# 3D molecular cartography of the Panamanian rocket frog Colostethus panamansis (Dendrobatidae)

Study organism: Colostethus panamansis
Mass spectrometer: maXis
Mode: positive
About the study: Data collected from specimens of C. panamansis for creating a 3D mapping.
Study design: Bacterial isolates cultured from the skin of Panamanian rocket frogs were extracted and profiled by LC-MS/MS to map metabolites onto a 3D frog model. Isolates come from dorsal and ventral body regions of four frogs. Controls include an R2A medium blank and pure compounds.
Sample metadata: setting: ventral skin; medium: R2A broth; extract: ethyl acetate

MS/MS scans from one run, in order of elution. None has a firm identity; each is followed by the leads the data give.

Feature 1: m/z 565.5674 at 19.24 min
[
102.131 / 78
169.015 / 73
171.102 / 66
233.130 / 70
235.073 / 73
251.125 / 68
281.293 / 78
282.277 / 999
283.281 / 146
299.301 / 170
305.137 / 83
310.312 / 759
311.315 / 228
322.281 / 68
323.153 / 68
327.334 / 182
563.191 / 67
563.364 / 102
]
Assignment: Ion formula probably C36H73N2O2+. Confidence 0.56.
Possible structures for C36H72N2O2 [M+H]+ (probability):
N-[2-(hexadecanoylamino)ethyl]octadecanamide, CCCCCCCCCCCCCCCCCC(=O)NCCNC(=O)CCCCCCCCCCCCCCC 21%
N-[4-(hexadecanoylamino)butyl]hexadecanamide, CCCCCCCCCCCCCCCC(=O)NCCCCNC(=O)CCCCCCCCCCCCCCC 6%
something else 73%
Peak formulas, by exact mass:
327.334 C20H43N2O+
310.312 C20H40NO+
282.277 C18H36NO+
281.293 C18H37N2+

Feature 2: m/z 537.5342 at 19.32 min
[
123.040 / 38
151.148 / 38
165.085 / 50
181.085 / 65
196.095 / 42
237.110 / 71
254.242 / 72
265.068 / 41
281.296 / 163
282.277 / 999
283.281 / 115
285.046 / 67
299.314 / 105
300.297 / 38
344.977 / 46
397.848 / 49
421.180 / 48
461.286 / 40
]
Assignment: Ion formula probably C34H69N2O2+. Confidence 0.57.
Possible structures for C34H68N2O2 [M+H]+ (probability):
N-[2-(hexadecanoylamino)ethyl]hexadecanamide, CCCCCCCCCCCCCCCC(=O)NCCNC(=O)CCCCCCCCCCCCCCC 38%
something else 62%
Peak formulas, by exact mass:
282.277 C18H36NO+
281.296 C18H37N2+

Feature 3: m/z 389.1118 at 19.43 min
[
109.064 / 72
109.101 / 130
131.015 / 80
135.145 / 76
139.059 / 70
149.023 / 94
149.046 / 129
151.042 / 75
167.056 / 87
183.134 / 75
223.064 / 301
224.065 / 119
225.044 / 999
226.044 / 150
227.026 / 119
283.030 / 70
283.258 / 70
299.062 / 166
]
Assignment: Ion formula probably C20H16F3N2O3+. Confidence 0.57.
Peak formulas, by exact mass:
225.044 C13H6FN2O+
149.023 C8H5O3+
109.101 C8H13+
